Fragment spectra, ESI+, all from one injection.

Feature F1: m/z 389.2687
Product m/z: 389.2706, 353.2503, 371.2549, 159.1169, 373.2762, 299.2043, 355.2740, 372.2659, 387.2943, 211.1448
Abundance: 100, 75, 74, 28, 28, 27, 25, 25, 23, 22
Assigned ions: 353.2503 C24H33O2+, 159.1169 C12H15+. Ion formula C24H37O4+; adduct and structure open. Some main peaks are unassigned, so the spectrum may be mixed. Elutes at 302 s.

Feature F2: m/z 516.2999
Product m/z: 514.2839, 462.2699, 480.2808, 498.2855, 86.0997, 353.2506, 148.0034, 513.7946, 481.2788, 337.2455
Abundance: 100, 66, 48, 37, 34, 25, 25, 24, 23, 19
Ion formula C26H46NO7S+; adduct and structure open. Elutes at 303 s.

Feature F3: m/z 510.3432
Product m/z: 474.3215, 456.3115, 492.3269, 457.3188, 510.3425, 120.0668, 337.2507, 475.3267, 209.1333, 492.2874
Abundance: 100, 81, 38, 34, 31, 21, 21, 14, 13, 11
Ion formula C28H48NO7+; adduct and structure open. This scan alone may not settle the call. Elutes at 306 s.

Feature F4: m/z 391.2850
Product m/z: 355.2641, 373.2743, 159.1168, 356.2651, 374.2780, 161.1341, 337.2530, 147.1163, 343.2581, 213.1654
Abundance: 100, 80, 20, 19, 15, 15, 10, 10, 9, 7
Peaks explained: 373.2743 C24H37O3+, 355.2641 C24H35O2+, 159.1168 C12H15+. Tentatively cholic acid, CC(CCC(=O)O)C1CCC2C3C(O)CC4CC(O)CCC4(C)C3CC(O)C12C or a related isomer (C24H40O5, [M+H-H2O]+). Elutes at 308 s.
Possible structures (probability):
  6% 3beta-Hydroxy-11-oxo-5beta-cholan-24-oic Acid, CC(CCC(=O)O)C1CCC2C3CCC4CC(O)CCC4(C)C3C(=O)CC12C as [M+H]+
  4% cholic acid, CC(CCC(=O)O)C1CCC2C3C(O)CC4CC(O)CCC4(C)C3CC(O)C12C as [M+H-H2O]+
  4% 3a,7k-chenodeoxy-cholic-acid, CC(CCC(=O)O)C1CCC2C3C(=O)CC4CC(O)CCC4(C)C3CCC12C as [M+H]+
  86% none of these

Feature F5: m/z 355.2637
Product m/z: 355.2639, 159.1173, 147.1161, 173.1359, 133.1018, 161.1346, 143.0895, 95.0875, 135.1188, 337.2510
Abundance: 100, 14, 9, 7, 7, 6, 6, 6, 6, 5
Peaks explained: 159.1173 C12H15+, 133.1018 C10H13+. Ion formula C24H35O2+; adduct and structure open. Possibly formed in the source. Elutes at 309 s.

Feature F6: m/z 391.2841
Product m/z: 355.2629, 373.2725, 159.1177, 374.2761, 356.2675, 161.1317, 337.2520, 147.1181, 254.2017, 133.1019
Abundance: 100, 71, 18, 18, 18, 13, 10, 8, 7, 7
Ion formula C24H39O4+; adduct and structure open. This scan alone may not settle the call. Elutes at 309 s.

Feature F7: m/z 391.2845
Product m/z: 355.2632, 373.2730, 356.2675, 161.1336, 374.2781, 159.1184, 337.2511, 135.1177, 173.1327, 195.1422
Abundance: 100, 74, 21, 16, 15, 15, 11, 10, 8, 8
Ion formula C24H39O4+; adduct and structure open. This scan alone may not settle the call. Elutes at 310 s.

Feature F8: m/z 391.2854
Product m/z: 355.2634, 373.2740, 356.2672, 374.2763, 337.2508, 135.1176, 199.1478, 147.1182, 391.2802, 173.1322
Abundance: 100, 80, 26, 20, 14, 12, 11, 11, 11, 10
Fragments: 373.2740 C24H37O3+, 355.2634 C24H35O2+. Tentatively cholic acid, CC(CCC(=O)O)C1CCC2C3C(O)CC4CC(O)CCC4(C)C3CC(O)C12C or a related isomer (C24H40O5, [M+H-H2O]+). Elutes at 312 s.
Possible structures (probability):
  6% 3beta-Hydroxy-11-oxo-5beta-cholan-24-oic Acid, CC(CCC(=O)O)C1CCC2C3CCC4CC(O)CCC4(C)C3C(=O)CC12C as [M+H]+
  4% cholic acid, CC(CCC(=O)O)C1CCC2C3C(O)CC4CC(O)CCC4(C)C3CC(O)C12C as [M+H-H2O]+
  4% 3a,7k-chenodeoxy-cholic-acid, CC(CCC(=O)O)C1CCC2C3C(=O)CC4CC(O)CCC4(C)C3CCC12C as [M+H]+
  86% none of these

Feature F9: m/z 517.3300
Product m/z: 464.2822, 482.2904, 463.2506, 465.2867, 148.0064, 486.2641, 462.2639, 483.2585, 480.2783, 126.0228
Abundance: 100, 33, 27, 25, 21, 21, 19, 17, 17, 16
Main product ions: 464.2822 C26H42NO4S+, 148.0064 C4H6NO3S+. Tentatively Taurodeoxycholic acid, CC(CCC(=O)NCCS(=O)(=O)O)C1CCC2C3CCC4CC(O)CCC4(C)C3CC(O)C12C or a related isomer (C26H45NO6S, [M+NH4]+). Elutes at 314 s.

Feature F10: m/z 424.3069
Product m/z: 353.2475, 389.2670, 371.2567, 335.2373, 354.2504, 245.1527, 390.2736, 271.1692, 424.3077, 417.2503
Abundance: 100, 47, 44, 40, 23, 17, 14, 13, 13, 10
Peaks explained: 353.2475 C24H33O2+, 335.2373 C24H31O+. [M+NH4]+ of C24H38O5; best candidate, uncertain: 7-Ketodeoxycholic acid, CC(CCC(=O)O)C1CCC2C3C(=O)CC4CC(O)CCC4(C)C3CC(O)C12C. Elutes at 316 s.

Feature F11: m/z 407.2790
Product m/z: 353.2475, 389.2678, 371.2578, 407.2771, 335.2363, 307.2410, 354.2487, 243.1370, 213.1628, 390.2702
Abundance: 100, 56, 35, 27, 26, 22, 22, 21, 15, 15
Ion formula C24H39O5+; adduct and structure open. This scan alone may not settle the call. Elutes at 319 s.

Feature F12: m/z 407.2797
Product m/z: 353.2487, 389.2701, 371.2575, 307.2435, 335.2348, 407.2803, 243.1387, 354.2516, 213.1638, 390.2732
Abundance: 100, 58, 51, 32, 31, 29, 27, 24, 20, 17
Fragment formulas: 389.2701 C24H37O4+, 371.2575 C24H35O3+, 353.2487 C24H33O2+. [M+H]+ of C24H38O5; best candidate, uncertain: 3-alpha-7-beta-12-keto, CC(CCC(=O)O)C1CCC2C3C(O)CC4CC(O)CCC4(C)C3CC(=O)C12C. Elutes at 319 s.
Possible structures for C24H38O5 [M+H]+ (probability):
  57% 3-alpha-7-beta-12-keto, CC(CCC(=O)O)C1CCC2C3C(O)CC4CC(O)CCC4(C)C3CC(=O)C12C
  5% 3alpha,12beta-Dihydroxy-11-oxo-5beta-cholan-24-oic Acid, CC(CCC(=O)O)C1CCC2C3CCC4CC(O)CCC4(C)C3C(=O)C(O)C12C
  4% CC(CCC(=O)O)C1CC(=O)C2C3CCC4CC(O)CCC4(C)C3CC(O)C12C
  34% none of these

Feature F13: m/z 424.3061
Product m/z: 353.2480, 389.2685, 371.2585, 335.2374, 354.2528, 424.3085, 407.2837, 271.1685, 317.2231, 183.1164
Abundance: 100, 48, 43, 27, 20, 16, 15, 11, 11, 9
[M+NH4]+ of C24H38O5; best candidate, uncertain: 7-Ketodeoxycholic acid, CC(CCC(=O)O)C1CCC2C3C(=O)CC4CC(O)CCC4(C)C3CC(O)C12C. Class: Steroids and steroid derivatives. Elutes at 320 s.
Possible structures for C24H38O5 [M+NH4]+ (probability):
  63% 7-Ketodeoxycholic acid, CC(CCC(=O)O)C1CCC2C3C(=O)CC4CC(O)CCC4(C)C3CC(O)C12C
  37% none of these

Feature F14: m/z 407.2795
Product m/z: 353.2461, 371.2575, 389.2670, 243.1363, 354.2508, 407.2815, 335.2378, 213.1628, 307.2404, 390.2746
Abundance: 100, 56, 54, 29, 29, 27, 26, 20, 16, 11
Ion formula C24H39O5+; adduct and structure open. This scan alone may not settle the call. Elutes at 322 s.

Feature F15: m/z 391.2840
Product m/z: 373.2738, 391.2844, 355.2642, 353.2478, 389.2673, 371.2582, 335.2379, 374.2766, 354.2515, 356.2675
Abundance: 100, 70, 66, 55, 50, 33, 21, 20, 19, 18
Fragments: 373.2738 C24H37O3+, 355.2642 C24H35O2+. Ion formula C24H39O4+; adduct and structure open. Elutes at 325 s.

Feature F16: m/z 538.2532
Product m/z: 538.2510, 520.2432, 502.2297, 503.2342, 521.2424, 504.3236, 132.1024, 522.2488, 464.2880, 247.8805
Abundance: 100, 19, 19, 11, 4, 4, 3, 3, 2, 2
Mass differences fit H2O to 520.2432. Fragments with one fitting formula: 132.1024 C6H14NO2+. Elutes at 327 s.

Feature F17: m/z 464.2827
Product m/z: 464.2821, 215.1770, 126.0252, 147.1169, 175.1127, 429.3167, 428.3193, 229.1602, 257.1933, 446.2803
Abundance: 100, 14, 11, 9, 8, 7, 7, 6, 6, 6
Ion formula probably C26H42NO4S+. This scan alone may not settle the call. Elutes at 328 s.

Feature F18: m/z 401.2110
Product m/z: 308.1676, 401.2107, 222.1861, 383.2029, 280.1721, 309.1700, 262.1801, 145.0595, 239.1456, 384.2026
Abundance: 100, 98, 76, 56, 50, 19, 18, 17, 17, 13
Assigned ions: 383.2029 C19H31N2O4S+, 308.1676 C17H26NO2S+, 262.1801 C16H24NO2+, 222.1861 C14H24NO+. C19H33N2O5S+; most likely C19H32N2O5S as [M+H]+. No structure assigned. Elutes at 329 s.

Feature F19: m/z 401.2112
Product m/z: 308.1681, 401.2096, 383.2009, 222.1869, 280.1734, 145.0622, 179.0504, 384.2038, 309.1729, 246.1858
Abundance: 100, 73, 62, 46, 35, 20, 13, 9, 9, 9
Fragments: 383.2009 C19H31N2O4S+, 308.1681 C17H26NO2S+, 280.1734 C16H26NOS+, 222.1869 C14H24NO+. C19H33N2O5S+; most likely C19H32N2O5S as [M+H]+. No structure assigned. Elutes at 330 s.

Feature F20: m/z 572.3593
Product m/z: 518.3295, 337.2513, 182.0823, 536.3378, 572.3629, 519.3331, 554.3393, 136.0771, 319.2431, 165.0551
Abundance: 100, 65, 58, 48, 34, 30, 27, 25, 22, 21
Assigned ions: 518.3295 C33H44NO4+, 182.0823 C9H12NO3+. Likely Tyr-CA, CC(CCC(=O)NC(Cc1ccc(O)cc1)C(=O)O)C1CCC2C3C(O)CC4CC(O)CCC4(C)C3CC(O)C12C or a close isomer (C33H49NO7, [M+H]+). Class: Steroids and steroid derivatives. Elutes at 330 s.
Possible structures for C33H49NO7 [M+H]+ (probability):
  19% Tyr-CA, CC(CCC(=O)NC(Cc1ccc(O)cc1)C(=O)O)C1CCC2C3C(O)CC4CC(O)CCC4(C)C3CC(O)C12C
  81% none of these

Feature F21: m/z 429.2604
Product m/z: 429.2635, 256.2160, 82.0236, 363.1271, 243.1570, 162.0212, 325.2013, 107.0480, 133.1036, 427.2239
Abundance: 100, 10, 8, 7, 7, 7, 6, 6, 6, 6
Ion formula probably C24H38NaO5+. This scan alone may not settle the call. Elutes at 332 s.

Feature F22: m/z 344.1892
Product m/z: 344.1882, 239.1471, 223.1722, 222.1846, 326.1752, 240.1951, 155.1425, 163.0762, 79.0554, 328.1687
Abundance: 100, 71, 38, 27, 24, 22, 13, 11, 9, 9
Ion formula probably C17H30NO4S+. This scan alone may not settle the call. Elutes at 332 s.

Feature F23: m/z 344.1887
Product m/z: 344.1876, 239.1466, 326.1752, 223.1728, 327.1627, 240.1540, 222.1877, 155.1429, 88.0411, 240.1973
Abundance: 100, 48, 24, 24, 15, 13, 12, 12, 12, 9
Mass differences fit NH3 to 327.1627. Elutes at 333 s.

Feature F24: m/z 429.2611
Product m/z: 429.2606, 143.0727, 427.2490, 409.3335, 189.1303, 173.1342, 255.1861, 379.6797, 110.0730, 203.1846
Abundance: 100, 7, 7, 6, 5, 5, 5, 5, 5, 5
Ion formula probably C24H38NaO5+. This scan alone may not settle the call. Elutes at 334 s.

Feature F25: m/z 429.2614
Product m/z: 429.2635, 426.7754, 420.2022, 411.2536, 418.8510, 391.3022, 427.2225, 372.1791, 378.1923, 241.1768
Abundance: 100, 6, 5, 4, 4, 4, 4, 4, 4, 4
Ion formula probably C24H38NaO5+. This scan alone may not settle the call. Elutes at 335 s.

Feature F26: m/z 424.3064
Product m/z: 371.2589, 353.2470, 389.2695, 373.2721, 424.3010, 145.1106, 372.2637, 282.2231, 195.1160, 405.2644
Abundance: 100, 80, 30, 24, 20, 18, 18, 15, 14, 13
Fragment formulas: 389.2695 C24H37O4+, 371.2589 C24H35O3+, 353.2470 C24H33O2+. Tentatively 3-alpha-7-beta-12-keto, CC(CCC(=O)O)C1CCC2C3C(O)CC4CC(O)CCC4(C)C3CC(=O)C12C or a related isomer (C24H38O5, [M+NH4]+). Elutes at 335 s.
Possible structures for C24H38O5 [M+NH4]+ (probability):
  26% 3-alpha-7-beta-12-keto, CC(CCC(=O)O)C1CCC2C3C(O)CC4CC(O)CCC4(C)C3CC(=O)C12C
  17% 7-Ketodeoxycholic acid, CC(CCC(=O)O)C1CCC2C3C(=O)CC4CC(O)CCC4(C)C3CC(O)C12C
  4% 3beta,7alpha,12alpha-Trihydroxychol-5-en-24-oic Acid, CC(CCC(=O)O)C1CCC2C3C(O)C=C4CC(O)CCC4(C)C3CC(O)C12C
  4% 3-Dehydrocholic acid, CC(CCC(=O)O)C1CCC2C3C(O)CC4CC(=O)CCC4(C)C3CC(O)C12C
  49% none of these

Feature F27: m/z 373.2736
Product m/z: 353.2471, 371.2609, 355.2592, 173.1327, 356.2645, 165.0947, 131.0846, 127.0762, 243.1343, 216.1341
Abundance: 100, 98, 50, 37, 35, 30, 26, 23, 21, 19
Peaks explained: 173.1327 C13H17+, 127.0762 C7H11O2+. Ion formula C24H37O3+; adduct and structure open. Elutes at 336 s.

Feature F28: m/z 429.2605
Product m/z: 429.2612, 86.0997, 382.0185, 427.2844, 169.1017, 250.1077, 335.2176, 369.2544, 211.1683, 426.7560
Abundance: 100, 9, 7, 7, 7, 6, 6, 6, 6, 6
Ion formula probably C24H38NaO5+. This scan alone may not settle the call. Elutes at 336 s.

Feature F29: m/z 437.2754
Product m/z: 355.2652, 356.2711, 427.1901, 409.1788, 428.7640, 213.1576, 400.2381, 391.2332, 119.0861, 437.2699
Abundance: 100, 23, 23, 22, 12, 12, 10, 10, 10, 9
Fragments with one fitting formula: 119.0861 C9H11+. Elutes at 349 s.

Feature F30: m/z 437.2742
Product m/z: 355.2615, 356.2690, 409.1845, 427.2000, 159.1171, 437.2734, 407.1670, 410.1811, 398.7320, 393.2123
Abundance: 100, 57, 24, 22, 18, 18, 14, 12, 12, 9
Fragments with one fitting formula: 159.1171 C12H15+. Elutes at 350 s.

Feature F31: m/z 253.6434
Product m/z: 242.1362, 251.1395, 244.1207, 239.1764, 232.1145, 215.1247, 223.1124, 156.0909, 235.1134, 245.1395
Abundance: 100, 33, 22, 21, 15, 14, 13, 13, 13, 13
Unknown. Elutes at 351 s.

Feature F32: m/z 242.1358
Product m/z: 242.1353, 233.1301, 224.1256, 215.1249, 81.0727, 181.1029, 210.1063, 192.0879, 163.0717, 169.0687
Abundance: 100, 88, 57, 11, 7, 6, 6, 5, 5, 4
Mass differences fit H2O to 224.1256, HCN to 215.1249. Elutes at 354 s.

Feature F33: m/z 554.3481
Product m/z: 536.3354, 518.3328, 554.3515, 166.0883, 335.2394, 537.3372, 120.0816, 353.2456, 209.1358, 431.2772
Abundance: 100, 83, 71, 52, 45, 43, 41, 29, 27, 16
Fragments: 335.2394 C24H31O+, 120.0816 C8H10N+. C33H48NO6+; most likely C33H47NO6 as [M+H]+. No structure assigned. Elutes at 354 s.

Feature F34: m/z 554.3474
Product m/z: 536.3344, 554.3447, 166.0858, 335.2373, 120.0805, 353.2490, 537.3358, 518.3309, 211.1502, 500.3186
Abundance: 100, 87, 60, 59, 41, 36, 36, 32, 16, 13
Mass differences fit 3 H2O to 500.3186. Fragments with one fitting formula: 120.0805 C8H10N+. Often a marker: 120.0805 (phenylalanine immonium); isomers are possible. Elutes at 355 s.

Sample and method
Species: Mus musculus
MS platform: maXis
Preparation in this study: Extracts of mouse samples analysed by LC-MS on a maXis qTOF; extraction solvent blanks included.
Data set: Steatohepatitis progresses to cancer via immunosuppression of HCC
Keywords: HCC, NAFLD, NASH
